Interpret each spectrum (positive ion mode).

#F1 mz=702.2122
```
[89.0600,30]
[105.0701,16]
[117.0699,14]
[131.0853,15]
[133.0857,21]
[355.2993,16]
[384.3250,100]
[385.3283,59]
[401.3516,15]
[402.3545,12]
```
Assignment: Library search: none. Formula: undetermined. Low-mass fragments fit 133.0857 C6H13O3+, 131.0853 C10H11+, 117.0699 C9H9+, 105.0701 C8H9+, 89.0600 C4H9O2+. Often a marker: 133.0857 (polyethylene glycol unit), 89.0600 (polyethylene glycol unit); isomers are possible. The spectrum may be mixed. Retention 351 s. Energy setting: 30.

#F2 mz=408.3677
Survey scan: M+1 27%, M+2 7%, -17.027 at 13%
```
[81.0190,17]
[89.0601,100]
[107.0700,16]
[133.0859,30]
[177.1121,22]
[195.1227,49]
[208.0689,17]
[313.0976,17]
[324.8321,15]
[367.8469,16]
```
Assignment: Likely formula C22H46O5 ([M+NH4]+, ion C22H50NO5+). Likely class: Organooxygen compounds. This scan alone may not settle the call. Confidence 0.79. Retention 349 s. Energy setting: 30.
Structure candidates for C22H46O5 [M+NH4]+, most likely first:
2-[2-[2-(2-tetradecoxyethoxy)ethoxy]ethoxy]ethanol, CCCCCCCCCCCCCCOCCOCCOCCOCCO: 0.24
other: 0.76
Assigned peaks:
81.0190 = CH5O4+
107.0700 = C4H11O3+
195.1227 = C8H19O5+

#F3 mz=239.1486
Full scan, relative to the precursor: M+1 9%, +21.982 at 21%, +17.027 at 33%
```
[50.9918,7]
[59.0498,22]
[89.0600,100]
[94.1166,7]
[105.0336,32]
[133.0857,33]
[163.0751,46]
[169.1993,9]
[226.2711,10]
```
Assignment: [M+H]+ of C10H22O6; a weak lead is pentaethylene glycol, OCCOCCOCCOCCOCCO or something close to it. Confidence 0.61. Retention 352 s. Energy setting: 30.
Structure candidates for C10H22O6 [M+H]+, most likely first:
pentaethylene glycol, OCCOCCOCCOCCOCCO: 0.26
other: 0.74
Assigned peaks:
59.0498 = C3H7O+
89.0600 = C4H9O2+
105.0336 = C7H5O+
133.0857 = C6H13O3+

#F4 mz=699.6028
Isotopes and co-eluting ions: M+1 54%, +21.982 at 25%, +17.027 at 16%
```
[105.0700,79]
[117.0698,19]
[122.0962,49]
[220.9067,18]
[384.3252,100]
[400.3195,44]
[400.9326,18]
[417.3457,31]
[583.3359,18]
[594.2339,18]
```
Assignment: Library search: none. Formula: undetermined. Low-mass fragments fit 122.0962 C8H12N+, 117.0698 C9H9+, 105.0700 C8H9+. Retention 353 s. Energy setting: 30.

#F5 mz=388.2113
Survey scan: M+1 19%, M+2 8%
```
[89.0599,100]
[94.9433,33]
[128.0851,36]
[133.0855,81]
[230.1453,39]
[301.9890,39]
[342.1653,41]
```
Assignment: Tentative composition C22H30NO5+. Much of the strong signal is not assigned to this ion. Retention 352 s. Energy setting: 30.

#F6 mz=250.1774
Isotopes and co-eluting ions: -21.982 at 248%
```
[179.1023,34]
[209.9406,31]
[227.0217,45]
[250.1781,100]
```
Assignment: Composition C13H25NNaO2+; not identified further. This ion alone may not settle the call. Much of the strong signal is not assigned to this ion. Retention 355 s. Energy setting: 30.

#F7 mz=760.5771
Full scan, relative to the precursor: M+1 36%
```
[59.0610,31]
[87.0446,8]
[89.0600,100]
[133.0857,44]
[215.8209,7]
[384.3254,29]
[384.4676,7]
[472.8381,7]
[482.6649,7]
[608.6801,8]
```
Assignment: Tentative composition C38H82NO13+. Confidence 0.64. Retention 350 s. Energy setting: 30.
Assigned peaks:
87.0446 = C4H7O2+
89.0600 = C4H9O2+
133.0857 = C6H13O3+
384.3254 = C26H42NO+

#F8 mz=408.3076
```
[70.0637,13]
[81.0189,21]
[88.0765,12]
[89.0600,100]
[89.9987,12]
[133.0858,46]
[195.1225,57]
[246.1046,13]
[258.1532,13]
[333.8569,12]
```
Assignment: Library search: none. Formula: undetermined. Low-mass fragments fit 133.0858 C6H13O3+, 89.0600 C4H9O2+. Often a marker: 133.0858 (polyethylene glycol unit), 89.0600 (polyethylene glycol unit); isomers are possible. The spectrum may be mixed. Retention 355 s. Energy setting: 30.

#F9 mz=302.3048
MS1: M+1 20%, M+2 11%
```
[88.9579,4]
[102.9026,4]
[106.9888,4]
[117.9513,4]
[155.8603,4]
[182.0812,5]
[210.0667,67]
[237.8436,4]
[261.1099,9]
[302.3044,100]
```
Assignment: Tentative composition C18H40NO2+. This scan alone may not settle the call. Retention 355 s. Energy setting: 30.

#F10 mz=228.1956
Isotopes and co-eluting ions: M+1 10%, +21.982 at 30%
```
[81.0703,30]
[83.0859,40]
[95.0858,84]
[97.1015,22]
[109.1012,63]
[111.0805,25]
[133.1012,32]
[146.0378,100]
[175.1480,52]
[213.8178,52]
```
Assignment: Composition C13H26NO2+; not identified further. Confidence 1.00. Retention 352 s. Energy setting: 30.
Assigned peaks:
81.0703 = C6H9+
83.0859 = C6H11+
95.0858 = C7H11+
97.1015 = C7H13+
109.1012 = C8H13+
111.0805 = C7H11O+
133.1012 = C10H13+ (C3H13NO2 lost)
175.1480 = C13H19+ (2 H2O + NH3 lost)

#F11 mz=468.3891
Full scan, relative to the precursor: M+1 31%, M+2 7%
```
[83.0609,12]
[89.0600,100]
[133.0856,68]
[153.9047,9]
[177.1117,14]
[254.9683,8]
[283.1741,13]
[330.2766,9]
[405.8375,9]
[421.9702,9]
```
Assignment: Likely formula C24H50O7 ([M+NH4]+, ion C24H54NO7+). This scan alone may not settle the call. Confidence 0.72. Retention 351 s. Energy setting: 30.
Structure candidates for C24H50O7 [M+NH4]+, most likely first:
Hexaethylene glycol monododecyl ether, CCCCCCCCCCCCOCCOCCOCCOCCOCCOCCO: 0.37
other: 0.63

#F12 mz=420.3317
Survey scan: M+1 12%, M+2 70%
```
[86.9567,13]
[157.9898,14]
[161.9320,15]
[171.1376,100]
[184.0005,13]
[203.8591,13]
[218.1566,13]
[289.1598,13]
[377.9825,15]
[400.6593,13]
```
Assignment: [M+NH4]+ of C22H42O6; a weak lead is Triethylene glycol bis(2-ethylhexanoate), CCCCC(CC)C(=O)OCCOCCOCCOC(=O)C(CC)CCCC or something close to it. Much of the strong signal is not assigned to this ion. Retention 351 s. Energy setting: 30.

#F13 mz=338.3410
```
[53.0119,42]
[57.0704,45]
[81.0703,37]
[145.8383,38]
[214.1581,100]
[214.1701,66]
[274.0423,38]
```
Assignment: Tentative composition C22H44NO+. This scan alone may not settle the call. Much of the strong signal is not assigned to this ion. The spectrum may be mixed. Retention 355 s. Energy setting: 30.

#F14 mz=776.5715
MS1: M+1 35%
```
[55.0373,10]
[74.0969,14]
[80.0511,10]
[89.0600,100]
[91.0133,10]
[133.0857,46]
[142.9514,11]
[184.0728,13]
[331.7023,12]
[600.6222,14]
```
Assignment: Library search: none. Formula: undetermined. Low-mass fragments fit 133.0857 C6H13O3+, 89.0600 C4H9O2+, 74.0969 C4H12N+. Often a marker: 133.0857 (polyethylene glycol unit), 89.0600 (polyethylene glycol unit); isomers are possible. Retention 355 s. Energy setting: 30.

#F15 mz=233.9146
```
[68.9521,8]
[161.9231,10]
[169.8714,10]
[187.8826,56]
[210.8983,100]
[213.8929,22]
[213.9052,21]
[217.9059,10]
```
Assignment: Likely inorganic or metal-containing ion. Confidence 0.80. Retention 350 s. Energy setting: 30.

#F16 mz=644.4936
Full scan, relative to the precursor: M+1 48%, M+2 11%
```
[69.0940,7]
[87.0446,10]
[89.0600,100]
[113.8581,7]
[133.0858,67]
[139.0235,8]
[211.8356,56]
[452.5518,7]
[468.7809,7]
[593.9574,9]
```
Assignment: [M+NH4]+ of C32H66O11; a weak lead is CCCCCCCCCCCCOCCOCCOCCOCCOCCOCCOCCOCCOCCOCCO or something close to it. Likely class: Organooxygen compounds. Confidence 0.58. Retention 351 s. Energy setting: 30.
Structure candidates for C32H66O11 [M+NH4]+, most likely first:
CCCCCCCCCCCCOCCOCCOCCOCCOCCOCCOCCOCCOCCOCCO: 0.58
other: 0.42
Assigned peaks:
87.0446 = C4H7O2+
89.0600 = C4H9O2+
133.0858 = C6H13O3+
139.0235 = C3H7O6+

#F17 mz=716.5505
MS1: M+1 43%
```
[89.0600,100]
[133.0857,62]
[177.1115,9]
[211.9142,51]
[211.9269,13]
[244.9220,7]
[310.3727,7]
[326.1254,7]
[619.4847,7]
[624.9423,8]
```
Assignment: Tentative composition C36H78NO12+. This scan alone may not settle the call. Confidence 0.73. Retention 356 s. Energy setting: 30.
Assigned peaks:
89.0600 = C4H9O2+
133.0857 = C6H13O3+
177.1115 = C8H17O4+

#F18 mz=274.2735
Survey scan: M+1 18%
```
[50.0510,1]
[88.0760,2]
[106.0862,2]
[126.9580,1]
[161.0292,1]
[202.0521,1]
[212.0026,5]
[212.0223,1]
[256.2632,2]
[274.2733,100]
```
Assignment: Tentative composition C16H36NO2+. The call may need more than this one scan. Retention 356 s. Energy setting: 30.

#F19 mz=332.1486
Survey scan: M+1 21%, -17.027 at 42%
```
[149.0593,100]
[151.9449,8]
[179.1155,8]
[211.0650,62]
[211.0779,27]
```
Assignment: Tentative composition C18H22NO5+. Confidence 0.85. Retention 353 s. Energy setting: 30.
Assigned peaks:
149.0593 = C9H9O2+

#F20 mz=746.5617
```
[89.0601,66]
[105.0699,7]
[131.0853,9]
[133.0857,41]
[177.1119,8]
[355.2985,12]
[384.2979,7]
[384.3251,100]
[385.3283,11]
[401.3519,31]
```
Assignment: Tentative composition C37H80NO13+. The call may need more than this one scan. The spectrum may be mixed. Retention 349 s. Energy setting: 30.

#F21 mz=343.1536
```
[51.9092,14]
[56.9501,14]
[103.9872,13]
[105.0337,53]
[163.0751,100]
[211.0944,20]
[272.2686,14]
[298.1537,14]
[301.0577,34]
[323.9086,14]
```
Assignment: Tentatively Di(propylene glycol) dibenzoate, CC(COCC(C)OC(=O)c1ccccc1)OC(=O)c1ccccc1 (C20H22O5, [M+H]+). Confidence 0.51. The spectrum may be mixed. Retention 353 s. Energy setting: 30.
Structure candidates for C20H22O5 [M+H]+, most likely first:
Di(propylene glycol) dibenzoate, CC(COCC(C)OC(=O)c1ccccc1)OC(=O)c1ccccc1: 0.51
2-(2-benzoyloxypropoxy)propyl benzoate, CC(COC(=O)c1ccccc1)OCC(C)OC(=O)c1ccccc1: 0.21
3-(3-benzoyloxypropoxy)propyl benzoate, O=C(OCCCOCCCOC(=O)c1ccccc1)c1ccccc1: 0.08
3-(2-benzoyloxypropoxy)propyl benzoate, CC(COCCCOC(=O)c1ccccc1)OC(=O)c1ccccc1: 0.04
other: 0.16
Assigned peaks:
105.0337 = C7H5O+
163.0751 = C10H11O2+

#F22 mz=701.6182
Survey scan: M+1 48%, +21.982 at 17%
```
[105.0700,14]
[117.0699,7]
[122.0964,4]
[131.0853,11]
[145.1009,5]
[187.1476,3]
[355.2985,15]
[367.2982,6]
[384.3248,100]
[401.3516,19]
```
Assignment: Tentative composition C44H81N2O4+. Likely class: Fatty Acyls. Confidence 0.67. Retention 356 s. Energy setting: 30.
Structure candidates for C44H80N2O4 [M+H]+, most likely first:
CCCCCCC(O)CCCCCCCCCCC(=O)NCc1cccc(CNC(=O)CCCCCCCCCCC(O)CCCCCC)c1: 0.33
other: 0.67
Assigned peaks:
105.0700 = C8H9+
117.0699 = C9H9+
131.0853 = C10H11+
145.1009 = C11H13+

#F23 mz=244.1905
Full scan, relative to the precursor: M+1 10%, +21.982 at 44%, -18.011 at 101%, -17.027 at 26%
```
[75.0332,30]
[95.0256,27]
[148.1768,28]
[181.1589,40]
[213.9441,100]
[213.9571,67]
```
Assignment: Composition C13H26NO3+; not identified further. This scan alone may not settle the call. Much of the strong signal is not assigned to this ion. Retention 350 s. Energy setting: 30.

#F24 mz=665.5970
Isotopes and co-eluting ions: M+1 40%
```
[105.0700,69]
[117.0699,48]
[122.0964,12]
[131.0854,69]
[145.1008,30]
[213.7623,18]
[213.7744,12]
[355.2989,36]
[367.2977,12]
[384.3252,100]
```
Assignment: Tentative composition C44H77N2O2+. Confidence 0.53. Retention 351 s. Energy setting: 30.
Structure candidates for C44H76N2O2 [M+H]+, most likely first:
CCCCCCCCC=CCCCCCCCC(=O)NCc1cccc(CNC(=O)CCCCCCCC=CCCCCCCCC)c1: 0.11
CCCCCCCCC=CCCCCCCCC(=O)NCc1ccc(CNC(=O)CCCCCCCC=CCCCCCCCC)cc1: 0.05
other: 0.84
Assigned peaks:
105.0700 = C8H9+
117.0699 = C9H9+
122.0964 = C8H12N+
131.0854 = C10H11+
145.1008 = C11H13+
355.2989 = C25H39O+

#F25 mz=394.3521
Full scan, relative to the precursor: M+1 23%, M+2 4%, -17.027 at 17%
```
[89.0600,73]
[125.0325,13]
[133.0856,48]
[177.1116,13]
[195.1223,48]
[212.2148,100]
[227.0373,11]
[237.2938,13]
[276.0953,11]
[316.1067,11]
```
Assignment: Likely formula C21H44O5 ([M+NH4]+, ion C21H48NO5+). Likely class: Organooxygen compounds. This scan alone may not settle the call. Confidence 0.91. Retention 354 s. Energy setting: 30.
Structure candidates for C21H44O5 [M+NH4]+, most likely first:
2-[2-[2-(2-tridecoxyethoxy)ethoxy]ethoxy]ethanol, CCCCCCCCCCCCCOCCOCCOCCOCCO: 0.12
2-[2-[2-(2-tridecan-7-yloxyethoxy)ethoxy]ethoxy]ethanol, CCCCCCC(CCCCCC)OCCOCCOCCOCCO: 0.06
CCCCCCCCCCCC(C)OCCOCCOCCOCCO (in silico): 0.04
other: 0.78
Assigned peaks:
195.1223 = C8H19O5+

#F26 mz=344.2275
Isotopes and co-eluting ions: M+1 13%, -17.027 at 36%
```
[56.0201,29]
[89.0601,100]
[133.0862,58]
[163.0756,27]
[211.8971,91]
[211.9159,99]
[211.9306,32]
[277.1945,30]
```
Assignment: Tentatively heptaethylene glycol, OCCOCCOCCOCCOCCOCCOCCO (C14H30O8, [M+NH4]+). Much of the strong signal is not assigned to this ion. Retention 356 s. Energy setting: 30.

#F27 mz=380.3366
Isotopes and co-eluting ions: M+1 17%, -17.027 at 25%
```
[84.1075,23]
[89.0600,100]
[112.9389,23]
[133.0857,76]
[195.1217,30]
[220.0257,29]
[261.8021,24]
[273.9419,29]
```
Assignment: [M+NH4]+ of C20H42O5; probably 3,6,9,12-Tetraoxatetracosan-1-ol, CCCCCCCCCCCCOCCOCCOCCOCCO or a near isomer. Confidence 0.72. Retention 352 s. Energy setting: 30.
Structure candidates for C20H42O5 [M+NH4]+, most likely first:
3,6,9,12-Tetraoxatetracosan-1-ol, CCCCCCCCCCCCOCCOCCOCCOCCO: 0.72
other: 0.28

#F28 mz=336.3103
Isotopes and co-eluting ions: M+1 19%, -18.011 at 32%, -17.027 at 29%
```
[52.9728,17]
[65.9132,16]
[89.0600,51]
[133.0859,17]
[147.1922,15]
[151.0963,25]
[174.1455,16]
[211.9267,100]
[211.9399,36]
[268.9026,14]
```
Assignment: Composition C18H42NO4+; not identified further. This scan alone may not settle the call. Much of the strong signal is not assigned to this ion. Retention 353 s. Energy setting: 30.

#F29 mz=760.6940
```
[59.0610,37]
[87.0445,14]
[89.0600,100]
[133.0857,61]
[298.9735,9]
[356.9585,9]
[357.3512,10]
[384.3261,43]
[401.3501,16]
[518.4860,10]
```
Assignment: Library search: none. Formula: undetermined. Low-mass fragments fit 133.0857 C6H13O3+, 89.0600 C4H9O2+, 87.0445 C4H7O2+. Often a marker: 133.0857 (polyethylene glycol unit), 89.0600 (polyethylene glycol unit); isomers are possible. The spectrum may be mixed. Retention 353 s. Energy setting: 30.

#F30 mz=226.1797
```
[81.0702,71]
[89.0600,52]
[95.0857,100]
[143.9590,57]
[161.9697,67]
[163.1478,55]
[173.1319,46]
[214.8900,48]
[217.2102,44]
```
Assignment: Tentative composition C13H24NO2+. Confidence 0.65. The spectrum may be mixed. Retention 355 s. Energy setting: 30.
Assigned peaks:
81.0702 = C6H9+
95.0857 = C7H11+
163.1478 = C12H19+ (CH5NO2 lost)
173.1319 = C13H17+ (2 H2O + NH3 lost)

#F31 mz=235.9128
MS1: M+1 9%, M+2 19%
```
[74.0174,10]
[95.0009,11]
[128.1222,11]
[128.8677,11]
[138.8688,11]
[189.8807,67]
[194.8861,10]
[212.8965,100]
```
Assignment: Likely inorganic or metal-containing ion. Confidence 0.80. Retention 350 s. Energy setting: 30.

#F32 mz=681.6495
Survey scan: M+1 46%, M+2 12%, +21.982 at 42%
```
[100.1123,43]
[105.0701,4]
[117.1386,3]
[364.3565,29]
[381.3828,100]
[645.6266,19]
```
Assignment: Composition C42H85N2O4+; not identified further. Retention 354 s. Energy setting: 30.

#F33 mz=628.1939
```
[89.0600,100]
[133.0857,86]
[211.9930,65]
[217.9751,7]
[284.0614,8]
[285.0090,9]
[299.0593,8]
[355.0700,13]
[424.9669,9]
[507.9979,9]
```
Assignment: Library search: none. Formula: undetermined. Low-mass fragments fit 133.0857 C6H13O3+, 89.0600 C4H9O2+. Often a marker: 133.0857 (polyethylene glycol unit), 89.0600 (polyethylene glycol unit); isomers are possible. The spectrum may be mixed. Retention 355 s. Energy setting: 30.

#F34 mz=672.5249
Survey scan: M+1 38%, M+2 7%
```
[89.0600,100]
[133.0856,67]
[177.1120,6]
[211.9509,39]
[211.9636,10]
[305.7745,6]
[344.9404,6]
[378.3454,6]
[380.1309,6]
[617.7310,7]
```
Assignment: Likely formula C34H70O11 ([M+NH4]+, ion C34H74NO11+). Likely class: Organooxygen compounds. This scan alone may not settle the call. Confidence 0.86. Retention 354 s. Energy setting: 30.
Structure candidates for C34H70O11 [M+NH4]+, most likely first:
CCCCCCCCCCCCCCOCCOCCOCCOCCOCCOCCOCCOCCOCCOCCO: 0.25
CCCCCCCCCCCCC(C)OCCOCCOCCOCCOCCOCCOCCOCCOCCOCCO (in silico): 0.05
other: 0.70
Assigned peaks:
89.0600 = C4H9O2+
133.0856 = C6H13O3+
177.1120 = C8H17O4+

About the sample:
Instrument: Thermo Q Exactive HF-X Orbitrap
Method: reversed phase C30, polarity switching
Run type: pooled QC
Sample: material: Blood (plasma); chromatography: Reversed phase; Thermo Accucore C30 (150 x 2.1 mm, 2.6 µm); sample source: Plasma VLDL Fraction; sec fraction: QC Pool
Project: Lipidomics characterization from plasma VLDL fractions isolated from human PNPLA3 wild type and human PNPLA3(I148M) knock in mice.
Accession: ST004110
